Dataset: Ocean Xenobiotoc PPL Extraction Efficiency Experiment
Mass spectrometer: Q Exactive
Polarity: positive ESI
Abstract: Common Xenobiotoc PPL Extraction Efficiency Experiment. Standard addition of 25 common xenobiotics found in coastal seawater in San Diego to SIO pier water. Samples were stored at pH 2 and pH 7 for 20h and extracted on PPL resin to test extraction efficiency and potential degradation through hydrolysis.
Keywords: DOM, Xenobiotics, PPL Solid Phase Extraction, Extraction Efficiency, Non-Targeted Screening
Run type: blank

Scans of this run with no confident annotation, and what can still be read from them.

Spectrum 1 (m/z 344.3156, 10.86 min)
Major	88.0762 [C4H10NO+], 106.0866 [C4H12NO2+]
Moderate	283.2630 [C18H35O2+ loss of C2H7NO], 344.3158 [C20H42NO3+ (precursor)]
Minor	81.0704, 89.0602, 95.0860, 109.1016, 133.0861, 203.0462, 274.1275, 326.3053, 327.2025
Annotation: [M+H]+ of C20H41NO3; probably N,N-bis(2-hydroxyethyl)hexadecanamide, CCCCCCCCCCCCCCCC(=O)N(CCO)CCO or a near isomer. Class: Fatty Acyls.
Candidates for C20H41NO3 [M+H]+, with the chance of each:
N,N-bis(2-hydroxyethyl)hexadecanamide, CCCCCCCCCCCCCCCC(=O)N(CCO)CCO (0.78)
not listed (0.22)

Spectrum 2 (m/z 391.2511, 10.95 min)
Major	148.9904 [C4H5O4S+], 167.0009 [C4H7O5S+]
Moderate	88.9697 [C2HO2S+], 130.9799 [C4H3O3S+], 149.0230
Minor	81.0705, 95.0861, 109.1015, 121.1014, 123.1169, 135.1169, 333.2758
Annotation: C20H39O5S+; most likely C20H38O5S as [M+H]+. No structure assigned.
Candidates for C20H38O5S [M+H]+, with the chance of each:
CCCCC(CC)COC(=O)CS(=O)CC(=O)OCC(CC)CCCC (in silico) (0.13)
bis(2-ethylhexyl) 2-hydroxysulfanylbutanedioate, CCCCC(CC)COC(=O)CC(SO)C(=O)OCC(CC)CCCC (0.04)
not listed (0.83)

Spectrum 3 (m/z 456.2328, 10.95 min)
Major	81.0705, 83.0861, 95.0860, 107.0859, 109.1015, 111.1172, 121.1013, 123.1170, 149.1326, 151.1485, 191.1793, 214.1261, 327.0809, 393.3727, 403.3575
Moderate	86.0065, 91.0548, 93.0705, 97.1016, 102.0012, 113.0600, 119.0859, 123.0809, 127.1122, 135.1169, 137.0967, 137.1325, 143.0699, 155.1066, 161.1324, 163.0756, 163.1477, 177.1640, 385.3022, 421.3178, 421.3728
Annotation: Fragments with one fitting formula: 161.1324 C12H17+, 151.1485 C11H19+, 149.1326 C11H17+, 137.1325 C10H17+, 137.0967 C9H13O+, 135.1169 C10H15+, 127.1122 C8H15O+, 123.1170 C9H15+, 121.1013 C9H13+, 119.0859 C9H11+, 113.0600 C6H9O2+, 111.1172 C8H15+, 109.1015 C8H13+, 107.0859 C8H11+, 97.1016 C7H13+, 95.0860 C7H11+, 93.0705 C7H9+, 91.0548 C7H7+, 83.0861 C6H11+, 81.0705 C6H9+. Candidate ion formulas, none certain: C33H30NO+ 0.26.
